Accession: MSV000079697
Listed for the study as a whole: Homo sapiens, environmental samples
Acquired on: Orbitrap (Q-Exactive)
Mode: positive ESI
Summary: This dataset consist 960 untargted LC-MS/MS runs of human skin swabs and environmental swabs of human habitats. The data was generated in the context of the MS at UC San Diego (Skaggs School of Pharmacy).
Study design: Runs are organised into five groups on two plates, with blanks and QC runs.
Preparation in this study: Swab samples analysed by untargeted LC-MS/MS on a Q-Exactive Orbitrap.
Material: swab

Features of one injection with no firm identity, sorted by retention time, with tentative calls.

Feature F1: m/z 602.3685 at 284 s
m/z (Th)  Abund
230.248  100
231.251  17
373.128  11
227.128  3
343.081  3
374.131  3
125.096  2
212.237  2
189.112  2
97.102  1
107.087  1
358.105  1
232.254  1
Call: Candidate ion formulas, none certain: C34H52NO8+ 0.70. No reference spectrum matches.

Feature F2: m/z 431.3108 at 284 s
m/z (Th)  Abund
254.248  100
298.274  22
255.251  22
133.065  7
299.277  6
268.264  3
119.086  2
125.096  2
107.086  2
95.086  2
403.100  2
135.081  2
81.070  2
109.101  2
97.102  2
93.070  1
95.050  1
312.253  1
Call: Ion C22H43N2O6+, likely [M+H]+ of C22H42N2O6; structure open. This scan alone may not settle the call. Estimated probability 0.82.
Possible structures for C22H42N2O6 [M+H]+ (probability): 37% CCCCCCCCCCCCCC(=O)N(CCO)CCN(CC(=O)O)CC(=O)O | 63% none of these

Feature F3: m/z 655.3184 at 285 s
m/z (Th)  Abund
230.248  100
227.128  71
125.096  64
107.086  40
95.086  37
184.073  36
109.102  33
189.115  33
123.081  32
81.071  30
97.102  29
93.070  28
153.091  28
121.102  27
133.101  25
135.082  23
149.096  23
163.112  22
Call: Fragments with one fitting formula: 109.102 C8H13+, 107.086 C8H11+, 95.086 C7H11+. No confident formula. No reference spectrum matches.
